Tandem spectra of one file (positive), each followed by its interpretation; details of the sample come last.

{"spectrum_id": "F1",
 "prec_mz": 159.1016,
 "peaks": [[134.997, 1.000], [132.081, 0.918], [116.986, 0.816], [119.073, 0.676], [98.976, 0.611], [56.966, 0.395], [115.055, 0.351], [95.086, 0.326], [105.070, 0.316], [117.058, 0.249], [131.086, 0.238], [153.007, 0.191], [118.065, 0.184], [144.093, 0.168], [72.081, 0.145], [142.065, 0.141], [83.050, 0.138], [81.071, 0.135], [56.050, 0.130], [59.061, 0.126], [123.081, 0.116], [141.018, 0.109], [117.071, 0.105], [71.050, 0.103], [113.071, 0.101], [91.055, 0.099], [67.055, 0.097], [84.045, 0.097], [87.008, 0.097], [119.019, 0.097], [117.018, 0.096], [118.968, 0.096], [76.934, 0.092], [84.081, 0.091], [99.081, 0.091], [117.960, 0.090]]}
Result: Best ion formula, uncertain: C8H15O3+. Some main peaks are unassigned, so the spectrum may be mixed. Collision energy 27.5.

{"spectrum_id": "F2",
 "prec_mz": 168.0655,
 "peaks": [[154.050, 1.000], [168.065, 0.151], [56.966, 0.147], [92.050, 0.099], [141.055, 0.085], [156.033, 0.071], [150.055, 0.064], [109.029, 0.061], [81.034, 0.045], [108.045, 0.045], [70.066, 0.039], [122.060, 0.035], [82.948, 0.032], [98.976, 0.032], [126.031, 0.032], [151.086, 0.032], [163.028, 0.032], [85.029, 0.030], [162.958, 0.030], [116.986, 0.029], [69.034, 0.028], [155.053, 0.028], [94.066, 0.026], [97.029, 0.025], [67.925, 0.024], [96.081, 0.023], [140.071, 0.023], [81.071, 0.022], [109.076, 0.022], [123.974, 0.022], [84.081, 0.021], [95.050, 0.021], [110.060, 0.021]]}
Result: Ion C8H10NO3+, likely [M+H]+ of C8H9NO3; structure open. Confidence 0.89. Collision energy 27.5.
Fragment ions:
m/z 168.065 precursor
m/z 154.050 C7H8NO3+ (loss of CH2)
m/z 150.055 C8H8NO2+ (loss of H2O)
m/z 141.055 C7H9O3+ (loss of HCN)
m/z 109.029 C6H5O2+ (loss of C2H5NO)
m/z 108.045 C6H6NO+ (loss of C2H4O2)
m/z 92.050 C6H6N+ (loss of C2H4O3)
m/z 81.034 C5H5O+ (loss of C3H5NO2)

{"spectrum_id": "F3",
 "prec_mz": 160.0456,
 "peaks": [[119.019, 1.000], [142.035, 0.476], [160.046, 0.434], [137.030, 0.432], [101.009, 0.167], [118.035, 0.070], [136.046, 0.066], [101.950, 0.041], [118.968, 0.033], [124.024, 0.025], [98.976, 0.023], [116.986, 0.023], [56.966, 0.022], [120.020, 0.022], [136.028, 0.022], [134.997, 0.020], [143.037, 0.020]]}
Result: Likely magnesium adduct ion: MgC4H10NO4+. Confidence 0.59. Collision energy 27.5.

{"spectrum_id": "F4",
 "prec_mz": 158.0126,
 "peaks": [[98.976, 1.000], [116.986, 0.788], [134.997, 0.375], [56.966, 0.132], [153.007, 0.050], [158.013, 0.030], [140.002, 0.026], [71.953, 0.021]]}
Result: Likely calcium adduct ion: CaC4H8NO3+. Confidence 0.91. Collision energy 27.5.

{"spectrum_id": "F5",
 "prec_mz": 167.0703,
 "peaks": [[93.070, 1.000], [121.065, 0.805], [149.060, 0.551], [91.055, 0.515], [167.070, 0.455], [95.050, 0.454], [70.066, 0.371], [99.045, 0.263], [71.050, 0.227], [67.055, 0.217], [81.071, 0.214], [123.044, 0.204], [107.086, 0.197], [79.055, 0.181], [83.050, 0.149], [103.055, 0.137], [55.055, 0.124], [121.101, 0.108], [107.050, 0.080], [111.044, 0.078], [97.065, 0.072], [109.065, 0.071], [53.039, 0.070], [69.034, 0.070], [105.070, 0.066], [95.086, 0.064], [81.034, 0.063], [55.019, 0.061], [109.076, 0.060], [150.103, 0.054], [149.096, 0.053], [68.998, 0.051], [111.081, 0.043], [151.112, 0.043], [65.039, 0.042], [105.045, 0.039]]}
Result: Neutral losses: H2O to 149.060, CH2O2 to 121.065, C2H2O3 to 93.070, C3H2O3 to 81.071. By mass alone: 123.044 C7H7O2+, 121.065 C8H9O+, 111.044 C6H7O2+, 109.076 C6H9N2+, 109.065 C7H9O+, 107.086 C8H11+, 107.050 C7H7O+, 105.070 C8H9+, 103.055 C8H7+, 99.045 C5H7O2+, 97.065 C6H9O+, 95.086 C7H11+, 95.050 C6H7O+, 93.070 C7H9+, 91.055 C7H7+. No formula scored well. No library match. Collision energy 27.5.

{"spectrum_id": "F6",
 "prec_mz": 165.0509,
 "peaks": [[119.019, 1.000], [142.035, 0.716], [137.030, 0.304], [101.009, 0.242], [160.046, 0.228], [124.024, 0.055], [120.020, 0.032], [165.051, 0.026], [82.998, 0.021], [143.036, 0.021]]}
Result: Likely magnesium adduct ion: MgC6H9N2O2+. Confidence 0.76. Collision energy 27.5.

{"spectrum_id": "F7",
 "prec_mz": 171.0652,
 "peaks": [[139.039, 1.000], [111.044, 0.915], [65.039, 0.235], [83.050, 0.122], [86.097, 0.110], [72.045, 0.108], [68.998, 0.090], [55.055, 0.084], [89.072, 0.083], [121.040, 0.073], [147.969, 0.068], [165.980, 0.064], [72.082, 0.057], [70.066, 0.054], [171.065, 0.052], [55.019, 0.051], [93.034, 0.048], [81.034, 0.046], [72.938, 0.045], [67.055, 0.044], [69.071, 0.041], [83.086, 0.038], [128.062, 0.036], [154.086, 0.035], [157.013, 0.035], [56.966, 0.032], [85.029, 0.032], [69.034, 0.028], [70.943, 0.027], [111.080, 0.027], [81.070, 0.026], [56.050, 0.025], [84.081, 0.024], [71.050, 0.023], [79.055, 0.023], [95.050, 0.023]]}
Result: Neutral losses: CH4O to 139.039, C2H4O2 to 111.044. By mass alone: 139.039 C7H7O3+, 111.044 C6H7O2+. No formula scored well. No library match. Collision energy 27.5.

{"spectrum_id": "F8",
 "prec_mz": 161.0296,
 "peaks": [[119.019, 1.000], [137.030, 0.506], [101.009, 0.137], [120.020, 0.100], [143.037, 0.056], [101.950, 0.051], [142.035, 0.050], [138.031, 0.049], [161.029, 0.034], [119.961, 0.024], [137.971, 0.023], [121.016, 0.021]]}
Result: Likely magnesium adduct ion: MgC4H9O5+. Confidence 0.83. Collision energy 27.5.

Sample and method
Species named by the depositors: Citrus trifoliata
MS platform: Q Exactive
Title: Reference metabolome of Citrus trifoliata, several tissues, redundant spectra removed
